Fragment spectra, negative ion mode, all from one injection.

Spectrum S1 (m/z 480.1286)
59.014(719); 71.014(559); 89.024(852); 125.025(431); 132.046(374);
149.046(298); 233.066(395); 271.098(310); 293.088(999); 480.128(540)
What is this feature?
Low-mass fragments fit 125.025 C6H5O3-, 89.024 C3H5O3-, 71.014 C3H3O2-, 59.014 C2H3O2-. Tentative formulas, best first: C18H27NO12P-, score 0.32; C25H22NO9-, score 0.20. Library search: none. CE 27.5.

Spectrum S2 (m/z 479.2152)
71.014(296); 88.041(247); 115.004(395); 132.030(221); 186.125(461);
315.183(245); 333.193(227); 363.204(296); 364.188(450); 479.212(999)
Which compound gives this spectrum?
Low-mass fragments fit 115.004 C4H3O4-, 88.041 C3H6NO2-, 71.014 C3H3O2-. Tentative formulas, best first: C22H31N4O8-, score 0.10. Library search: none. CE 27.5.

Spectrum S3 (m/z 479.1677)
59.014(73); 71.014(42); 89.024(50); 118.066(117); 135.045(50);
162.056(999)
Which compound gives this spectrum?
Low-mass fragments fit 118.066 C8H8N-, 59.014 C2H3O2-. Tentative formulas, best first: C22H27N2O10-, score 0.26; C23H31N2O5S2-, score 0.10. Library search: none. CE 27.5.

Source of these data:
Organism listed for the study: Clematis chinensis
Mass spectrometer: Q Exactive
Data set: Reference metabolome of Clematis chinensis, several tissues, redundant spectra removed
